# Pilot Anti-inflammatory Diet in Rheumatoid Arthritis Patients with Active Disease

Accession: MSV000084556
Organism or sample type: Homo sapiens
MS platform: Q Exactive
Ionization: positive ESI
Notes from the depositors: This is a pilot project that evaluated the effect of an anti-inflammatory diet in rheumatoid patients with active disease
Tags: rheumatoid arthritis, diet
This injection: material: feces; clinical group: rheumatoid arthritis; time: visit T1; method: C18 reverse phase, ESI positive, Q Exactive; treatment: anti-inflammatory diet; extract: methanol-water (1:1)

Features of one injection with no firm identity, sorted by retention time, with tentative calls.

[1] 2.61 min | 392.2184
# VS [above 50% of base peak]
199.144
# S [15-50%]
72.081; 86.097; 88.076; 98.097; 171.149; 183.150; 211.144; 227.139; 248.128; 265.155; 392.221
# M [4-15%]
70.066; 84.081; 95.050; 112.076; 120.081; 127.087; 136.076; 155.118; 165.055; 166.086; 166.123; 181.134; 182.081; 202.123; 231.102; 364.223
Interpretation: Best ion formula, uncertain: C20H30N3O5+.
Annotated peaks: m/z 70.066 C4H8N+; m/z 72.081 C4H10N+; m/z 84.081 C5H10N+; m/z 86.097 C5H12N+; m/z 88.076 C4H10NO+; m/z 95.050 C6H7O+; m/z 98.097 C6H12N+; m/z 112.076 C6H10NO+; m/z 120.081 C8H10N+; m/z 127.087 C6H11N2O+; m/z 136.076 C8H10NO+; m/z 155.118 C8H15N2O+; m/z 165.055 C9H9O3+; m/z 166.086 C9H12NO2+; m/z 166.123 C10H16NO+; m/z 171.149 C9H19N2O+; m/z 181.134 C10H17N2O+; m/z 182.081 C9H12NO3+; m/z 183.150 C10H19N2O+; m/z 199.144 C10H19N2O2+ (loss of C10H11NO3); m/z 202.123 C13H16NO+ (loss of C7H14N2O4); m/z 211.144 C11H19N2O2+ (loss of C9H11NO3); m/z 227.139 C11H19N2O3+ (loss of C9H11NO2); m/z 231.102 C14H15O3+ (loss of C6H15N3O2); m/z 248.128 C14H18NO3+ (loss of C6H12N2O2); m/z 265.155 C14H21N2O3+ (loss of C6H9NO2); m/z 364.223 C19H30N3O4+ (loss of CO); m/z 392.221 C20H30N3O5+ (precursor)

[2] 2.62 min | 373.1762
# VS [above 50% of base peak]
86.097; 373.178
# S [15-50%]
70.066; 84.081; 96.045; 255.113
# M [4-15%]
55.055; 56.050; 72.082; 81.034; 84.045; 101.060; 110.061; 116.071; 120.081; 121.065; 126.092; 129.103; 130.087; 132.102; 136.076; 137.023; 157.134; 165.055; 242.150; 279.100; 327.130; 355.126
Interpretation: Best ion formula, uncertain: C20H25N2O5+.
Annotated peaks: m/z 55.055 C4H7+; m/z 56.050 C3H6N+; m/z 70.066 C4H8N+; m/z 72.082 C4H10N+; m/z 81.034 C5H5O+; m/z 84.045 C4H6NO+; m/z 84.081 C5H10N+; m/z 86.097 C5H12N+; m/z 96.045 C5H6NO+; m/z 101.060 C5H9O2+; m/z 110.061 C6H8NO+; m/z 116.071 C5H10NO2+; m/z 120.081 C8H10N+; m/z 121.065 C8H9O+; m/z 126.092 C7H12NO+; m/z 129.103 C6H13N2O+; m/z 130.087 C6H12NO2+; m/z 132.102 C6H14NO2+; m/z 136.076 C8H10NO+; m/z 137.023 C7H5O3+; m/z 157.134 C8H17N2O+; m/z 165.055 C9H9O3+; m/z 255.113 C15H15N2O2+ (loss of C5H10O3); m/z 373.178 C20H25N2O5+ (precursor)

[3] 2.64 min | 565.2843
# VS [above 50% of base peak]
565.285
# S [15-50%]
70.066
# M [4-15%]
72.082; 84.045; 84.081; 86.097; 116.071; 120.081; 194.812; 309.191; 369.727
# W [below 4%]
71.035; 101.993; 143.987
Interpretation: Low-mass fragments fit 120.081 C8H10N+, 116.071 C5H10NO2+, 86.097 C5H12N+, 84.081 C5H10N+, 84.045 C4H6NO+, 72.082 C4H10N+, 70.066 C4H8N+. Often a marker: 120.081 (phenylalanine immonium), 86.097 (leucine or isoleucine immonium), 84.081 (lysine or pipecolate immonium); isomers are possible.

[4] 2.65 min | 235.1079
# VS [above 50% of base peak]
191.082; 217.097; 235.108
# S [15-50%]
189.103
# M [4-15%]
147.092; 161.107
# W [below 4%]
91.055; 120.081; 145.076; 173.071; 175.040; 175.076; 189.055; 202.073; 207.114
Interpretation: [M+H]+ of C12H14N2O3; best candidate, uncertain: 4-(2-hydroxyethyl)-6,7-dimethyl-1H-quinoxaline-2,3-dione, Cc1cc2[nH]c(=O)c(=O)n(CCO)c2cc1C.
Annotated peaks: m/z 147.092 C9H11N2+ (loss of C3H4O3); m/z 161.107 C10H13N2+ (loss of C2H2O3); m/z 173.071 C10H9N2O+ (loss of C2H6O2); m/z 189.103 C11H13N2O+ (loss of CH2O2); m/z 191.082 C10H11N2O2+ (loss of C2H4O); m/z 217.097 C12H13N2O2+ (loss of H2O); m/z 235.108 C12H15N2O3+ (precursor)
Possible structures for C12H14N2O3 [M+H]+ (probability): 4-(2-hydroxyethyl)-6,7-dimethyl-1H-quinoxaline-2,3-dione, Cc1cc2[nH]c(=O)c(=O)n(CCO)c2cc1C 0.56; something else 0.44

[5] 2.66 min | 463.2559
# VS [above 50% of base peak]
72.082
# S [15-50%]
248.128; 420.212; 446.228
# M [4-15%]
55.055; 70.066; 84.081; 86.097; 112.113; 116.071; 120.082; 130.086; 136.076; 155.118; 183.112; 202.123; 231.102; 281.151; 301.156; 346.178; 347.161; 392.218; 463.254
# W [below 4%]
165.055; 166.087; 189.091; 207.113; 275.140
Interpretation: Ion C23H35N4O6+, likely [M+H]+ of C23H34N4O6; structure open.
Annotated peaks: m/z 55.055 C4H7+; m/z 70.066 C4H8N+; m/z 72.082 C4H10N+; m/z 84.081 C5H10N+; m/z 86.097 C5H12N+; m/z 112.113 C7H14N+; m/z 116.071 C5H10NO2+; m/z 120.082 C8H10N+; m/z 130.086 C6H12NO2+; m/z 136.076 C8H10NO+; m/z 155.118 C8H15N2O+; m/z 202.123 C13H16NO+; m/z 231.102 C14H15O3+; m/z 248.128 C14H18NO3+; m/z 281.151 C14H21N2O4+ (loss of C9H14N2O2); m/z 301.156 C17H21N2O3+ (loss of C6H14N2O3); m/z 346.178 C18H24N3O4+ (loss of C5H11NO2); m/z 347.161 C18H23N2O5+ (loss of C5H12N2O); m/z 392.218 C20H30N3O5+ (loss of C3H5NO); m/z 420.212 C21H30N3O6+ (loss of C2H5N); m/z 446.228 C23H32N3O6+ (loss of NH3); m/z 463.254 C23H35N4O6+ (precursor)

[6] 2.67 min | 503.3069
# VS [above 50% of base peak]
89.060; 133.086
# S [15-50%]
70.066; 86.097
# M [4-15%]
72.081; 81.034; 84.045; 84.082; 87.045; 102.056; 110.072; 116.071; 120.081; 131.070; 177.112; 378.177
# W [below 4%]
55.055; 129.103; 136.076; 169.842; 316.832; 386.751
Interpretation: Low-mass fragments fit 133.086 C6H13O3+, 120.081 C8H10N+, 116.071 C5H10NO2+, 110.072 C5H8N3+, 102.056 C4H8NO2+, 89.060 C4H9O2+, 87.045 C4H7O2+, 86.097 C5H12N+, 84.082 C5H10N+, 81.034 C5H5O+, 72.081 C4H10N+. Often a marker: 133.086 (polyethylene glycol unit), 89.060 (polyethylene glycol unit), 86.097 (leucine or isoleucine immonium); isomers are possible. Tentative formulas, best first: C23H43N4O8+ (score 0.12, explains 85%).

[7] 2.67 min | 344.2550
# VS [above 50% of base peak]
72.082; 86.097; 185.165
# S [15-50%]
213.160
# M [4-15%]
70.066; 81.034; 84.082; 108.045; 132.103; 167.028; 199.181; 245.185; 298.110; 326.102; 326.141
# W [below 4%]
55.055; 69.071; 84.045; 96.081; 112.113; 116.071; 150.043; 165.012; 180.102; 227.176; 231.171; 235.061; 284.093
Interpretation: [M+H]+ of C17H33N3O4; a weak lead is Val-Leu-Ile, CCC(C)C(NC(=O)C(CC(C)C)NC(=O)C(N)C(C)C)C(=O)O or something close to it.
Annotated peaks: m/z 70.066 C4H8N+; m/z 72.082 C4H10N+; m/z 81.034 C5H5O+; m/z 84.082 C5H10N+; m/z 86.097 C5H12N+; m/z 108.045 C6H6NO+; m/z 132.103 C6H14NO2+; m/z 185.165 C10H21N2O+ (loss of C7H13NO3); m/z 199.181 C11H23N2O+ (loss of C6H11NO3); m/z 213.160 C11H21N2O2+ (loss of C6H13NO2)
Possible structures for C17H33N3O4 [M+H]+ (probability): Val-Ile-Ile, CCC(C)C(NC(=O)C(NC(=O)C(N)C(C)C)C(C)CC)C(=O)O 0.06; Val-Ile-Leu, CCC(C)C(NC(=O)C(N)C(C)C)C(=O)NC(CC(C)C)C(=O)O 0.04; Val-Leu-Ile, CCC(C)C(NC(=O)C(CC(C)C)NC(=O)C(N)C(C)C)C(=O)O 0.03; something else 0.87

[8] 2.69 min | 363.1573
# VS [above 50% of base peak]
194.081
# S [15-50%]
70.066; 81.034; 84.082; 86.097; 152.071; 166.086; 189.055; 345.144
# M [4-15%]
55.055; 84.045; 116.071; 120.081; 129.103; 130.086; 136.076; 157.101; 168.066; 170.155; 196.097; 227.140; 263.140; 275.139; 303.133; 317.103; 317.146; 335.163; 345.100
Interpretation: Low-mass fragments fit 152.071 C8H10NO2+, 136.076 C8H10NO+, 130.086 C6H12NO2+, 129.103 C6H13N2O+, 120.081 C8H10N+, 116.071 C5H10NO2+, 86.097 C5H12N+, 84.082 C5H10N+, 81.034 C5H5O+, 70.066 C4H8N+. Often a marker: 86.097 (leucine or isoleucine immonium), 84.082 (lysine or pipecolate immonium), 70.066 (proline immonium); isomers are possible. Tentative formulas, best first: C15H27N2O6S+ (score 0.13, explains 85%).

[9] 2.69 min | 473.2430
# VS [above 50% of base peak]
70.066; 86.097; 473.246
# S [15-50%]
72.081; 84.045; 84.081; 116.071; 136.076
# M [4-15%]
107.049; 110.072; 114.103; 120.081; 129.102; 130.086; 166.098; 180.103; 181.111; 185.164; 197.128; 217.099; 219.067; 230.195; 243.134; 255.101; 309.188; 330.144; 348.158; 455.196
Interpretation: Low-mass fragments fit 166.098 C8H12N3O+, 136.076 C8H10NO+, 129.102 C6H13N2O+, 120.081 C8H10N+, 116.071 C5H10NO2+, 114.103 C5H12N3+, 107.049 C7H7O+, 86.097 C5H12N+, 84.081 C5H10N+, 84.045 C4H6NO+, 72.081 C4H10N+, 70.066 C4H8N+. Often a marker: 136.076 (tyrosine immonium), 86.097 (leucine or isoleucine immonium), 84.081 (lysine or pipecolate immonium); isomers are possible.

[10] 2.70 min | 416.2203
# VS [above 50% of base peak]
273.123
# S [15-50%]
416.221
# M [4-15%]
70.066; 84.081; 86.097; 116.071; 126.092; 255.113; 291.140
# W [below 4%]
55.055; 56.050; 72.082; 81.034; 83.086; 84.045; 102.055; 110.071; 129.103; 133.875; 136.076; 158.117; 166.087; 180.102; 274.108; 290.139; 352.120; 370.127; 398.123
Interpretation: Best ion formula, uncertain: C22H30N3O5+.
Annotated peaks: m/z 70.066 C4H8N+; m/z 84.081 C5H10N+; m/z 86.097 C5H12N+; m/z 116.071 C5H10NO2+; m/z 126.092 C7H12NO+; m/z 255.113 C15H15N2O2+ (loss of C7H15NO3); m/z 273.123 C15H17N2O3+ (loss of C7H13NO2); m/z 416.221 C22H30N3O5+ (precursor)

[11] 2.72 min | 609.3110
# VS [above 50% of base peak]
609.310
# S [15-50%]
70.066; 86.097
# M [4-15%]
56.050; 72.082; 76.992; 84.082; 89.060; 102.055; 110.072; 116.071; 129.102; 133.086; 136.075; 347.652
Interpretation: Low-mass fragments fit 133.086 C6H13O3+, 116.071 C5H10NO2+, 102.055 C4H8NO2+, 89.060 C4H9O2+, 86.097 C5H12N+, 84.082 C5H10N+, 72.082 C4H10N+, 70.066 C4H8N+, 56.050 C3H6N+. Often a marker: 133.086 (polyethylene glycol unit), 89.060 (polyethylene glycol unit), 86.097 (leucine or isoleucine immonium); isomers are possible.

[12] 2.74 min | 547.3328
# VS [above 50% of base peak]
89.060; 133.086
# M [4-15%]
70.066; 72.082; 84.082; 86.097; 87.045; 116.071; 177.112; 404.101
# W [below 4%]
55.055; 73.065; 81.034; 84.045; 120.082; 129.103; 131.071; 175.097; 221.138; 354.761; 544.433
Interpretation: Likely dodecaethylene glycol, OCCOCCOCCOCCOCCOCCOCCOCCOCCOCCOCCOCCO (C24H50O13, [M+H]+).
Annotated peaks: m/z 87.045 C4H7O2+; m/z 89.060 C4H9O2+ from *CCOCCO; m/z 133.086 C6H13O3+ from *CCOCCOCCO; m/z 177.112 C8H17O4+ from *CCOCCOCCOCCO
Possible structures for C24H50O13 [M+H]+ (probability): dodecaethylene glycol, OCCOCCOCCOCCOCCOCCOCCOCCOCCOCCOCCOCCO 0.82; something else 0.18

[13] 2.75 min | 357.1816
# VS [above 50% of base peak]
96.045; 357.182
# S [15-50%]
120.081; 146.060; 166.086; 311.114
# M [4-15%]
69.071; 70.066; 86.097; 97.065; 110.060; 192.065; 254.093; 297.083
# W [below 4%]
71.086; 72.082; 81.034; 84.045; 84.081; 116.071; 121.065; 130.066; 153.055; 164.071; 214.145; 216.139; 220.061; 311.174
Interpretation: Ion C20H25N2O4+, likely [M+H]+ of C20H24N2O4; structure open. Class: Carboxylic acids and derivatives.
Annotated peaks: m/z 69.071 C5H9+; m/z 70.066 C4H8N+; m/z 86.097 C5H12N+; m/z 96.045 C5H6NO+; m/z 97.065 C6H9O+; m/z 110.060 C6H8NO+; m/z 120.081 C8H10N+; m/z 146.060 C9H8NO+; m/z 166.086 C9H12NO2+ (loss of C11H13NO2); m/z 192.065 C10H10NO3+ (loss of C10H15NO); m/z 216.139 C14H18NO+ (loss of C6H7NO3); m/z 357.182 C20H25N2O4+ (precursor)

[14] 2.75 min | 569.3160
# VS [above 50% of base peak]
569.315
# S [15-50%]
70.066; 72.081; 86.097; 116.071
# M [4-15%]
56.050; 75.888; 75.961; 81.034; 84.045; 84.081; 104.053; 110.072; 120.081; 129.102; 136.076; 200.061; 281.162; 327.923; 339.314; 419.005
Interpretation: Low-mass fragments fit 136.076 C8H10NO+, 129.102 C6H13N2O+, 120.081 C8H10N+, 116.071 C5H10NO2+, 110.072 C5H8N3+, 86.097 C5H12N+, 84.081 C5H10N+, 84.045 C4H6NO+, 81.034 C5H5O+, 72.081 C4H10N+, 70.066 C4H8N+, 56.050 C3H6N+. Often a marker: 136.076 (tyrosine immonium), 120.081 (phenylalanine immonium), 110.072 (histidine immonium); isomers are possible.

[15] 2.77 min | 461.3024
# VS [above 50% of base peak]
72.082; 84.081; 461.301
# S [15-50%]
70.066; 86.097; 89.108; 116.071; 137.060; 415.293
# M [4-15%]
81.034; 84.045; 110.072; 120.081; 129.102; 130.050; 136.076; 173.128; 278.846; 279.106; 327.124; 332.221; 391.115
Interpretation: Low-mass fragments fit 136.076 C8H10NO+, 120.081 C8H10N+, 116.071 C5H10NO2+, 110.072 C5H8N3+, 89.108 C4H13N2+, 86.097 C5H12N+, 84.081 C5H10N+, 84.045 C4H6NO+, 81.034 C5H5O+, 72.082 C4H10N+, 70.066 C4H8N+. Often a marker: 86.097 (leucine or isoleucine immonium), 84.081 (lysine or pipecolate immonium), 70.066 (proline immonium); isomers are possible. Tentative formulas, best first: C26H41N2O5+ (score 0.36, explains 77%).

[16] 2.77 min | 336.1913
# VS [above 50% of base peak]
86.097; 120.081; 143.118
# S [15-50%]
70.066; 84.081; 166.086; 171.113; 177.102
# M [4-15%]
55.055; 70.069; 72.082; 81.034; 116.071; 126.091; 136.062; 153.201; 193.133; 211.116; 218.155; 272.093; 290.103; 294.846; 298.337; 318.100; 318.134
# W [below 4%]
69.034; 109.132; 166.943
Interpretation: [M+H]+ of C17H25N3O4; a weak lead is Gly-Leu-Phe, CC(C)CC(NC(=O)CN)C(=O)NC(Cc1ccccc1)C(=O)O or something close to it.
Annotated peaks: m/z 55.055 C4H7+; m/z 70.066 C4H8N+; m/z 72.082 C4H10N+; m/z 81.034 C5H5O+; m/z 84.081 C5H10N+; m/z 86.097 C5H12N+; m/z 116.071 C5H10NO2+; m/z 120.081 C8H10N+; m/z 126.091 C7H12NO+; m/z 143.118 C7H15N2O+ (loss of C10H11NO3); m/z 166.086 C9H12NO2+ (loss of C8H14N2O2); m/z 171.113 C8H15N2O2+ (loss of C9H11NO2); m/z 177.102 C10H13N2O+ (loss of C7H13NO3); m/z 193.133 C11H17N2O+ (loss of C6H9NO3); m/z 218.155 C14H20NO+ (loss of C3H6N2O3)
Possible structures for C17H25N3O4 [M+H]+ (probability): Gly-Ile-Phe, CCC(C)C(NC(=O)CN)C(=O)NC(Cc1ccccc1)C(=O)O 0.22; Gly-Leu-Phe, CC(C)CC(NC(=O)CN)C(=O)NC(Cc1ccccc1)C(=O)O 0.19; something else 0.59

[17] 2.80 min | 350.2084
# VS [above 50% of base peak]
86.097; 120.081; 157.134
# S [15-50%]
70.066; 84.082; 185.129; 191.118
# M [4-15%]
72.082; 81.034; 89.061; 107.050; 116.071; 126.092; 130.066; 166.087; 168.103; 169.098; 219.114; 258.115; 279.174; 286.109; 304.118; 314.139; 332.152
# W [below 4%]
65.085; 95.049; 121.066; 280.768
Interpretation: [M+H]+ of C18H27N3O4; a weak lead is Ala-Leu-Phe, CC(C)CC(NC(=O)C(C)N)C(=O)NC(Cc1ccccc1)C(=O)O or something close to it. Class: Polypeptides.
Annotated peaks: m/z 70.066 C4H8N+; m/z 72.082 C4H10N+; m/z 81.034 C5H5O+; m/z 84.082 C5H10N+; m/z 86.097 C5H12N+; m/z 116.071 C5H10NO2+; m/z 120.081 C8H10N+; m/z 126.092 C7H12NO+; m/z 130.066 C9H8N+; m/z 157.134 C8H17N2O+ (loss of C10H11NO3); m/z 166.087 C9H12NO2+ (loss of C9H16N2O2); m/z 168.103 C9H14NO2+ (loss of C9H14N2O2); m/z 169.098 C8H13N2O2+ (loss of C10H15NO2); m/z 185.129 C9H17N2O2+ (loss of C9H11NO2); m/z 191.118 C11H15N2O+ (loss of C7H13NO3)
Possible structures for C18H27N3O4 [M+H]+ (probability): Ala-Leu-Phe, CC(C)CC(NC(=O)C(C)N)C(=O)NC(Cc1ccccc1)C(=O)O 0.40; Ala-Ile-Phe, CCC(C)C(NC(=O)C(C)N)C(=O)NC(Cc1ccccc1)C(=O)O 0.04; Ala-Phe-Leu, CC(C)CC(NC(=O)C(Cc1ccccc1)NC(=O)C(C)N)C(=O)O 0.03; something else 0.53

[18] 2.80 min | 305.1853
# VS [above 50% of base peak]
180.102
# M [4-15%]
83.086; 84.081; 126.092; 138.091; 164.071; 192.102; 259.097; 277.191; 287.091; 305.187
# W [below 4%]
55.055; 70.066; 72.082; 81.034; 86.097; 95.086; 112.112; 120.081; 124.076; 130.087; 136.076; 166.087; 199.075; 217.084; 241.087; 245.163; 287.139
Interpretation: Best ion formula, uncertain: C17H25N2O3+.
Annotated peaks: m/z 83.086 C6H11+; m/z 84.081 C5H10N+; m/z 126.092 C7H12NO+ (loss of C10H13NO2); m/z 138.091 C8H12NO+ (loss of C9H13NO2); m/z 164.071 C9H10NO2+ (loss of C8H15NO); m/z 180.102 C10H14NO2+ (loss of C7H11NO); m/z 192.102 C11H14NO2+ (loss of C6H11NO); m/z 277.191 C16H25N2O2+ (loss of CO); m/z 305.187 C17H25N2O3+ (precursor)

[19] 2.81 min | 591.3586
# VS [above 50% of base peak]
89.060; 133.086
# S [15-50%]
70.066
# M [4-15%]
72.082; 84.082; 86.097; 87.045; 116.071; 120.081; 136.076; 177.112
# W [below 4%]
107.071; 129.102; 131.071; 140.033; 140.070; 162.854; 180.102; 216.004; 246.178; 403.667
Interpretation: Low-mass fragments fit 133.086 C6H13O3+, 116.071 C5H10NO2+, 89.060 C4H9O2+, 87.045 C4H7O2+, 86.097 C5H12N+, 84.082 C5H10N+, 72.082 C4H10N+, 70.066 C4H8N+. Often a marker: 133.086 (polyethylene glycol unit), 89.060 (polyethylene glycol unit), 70.066 (proline immonium); isomers are possible.
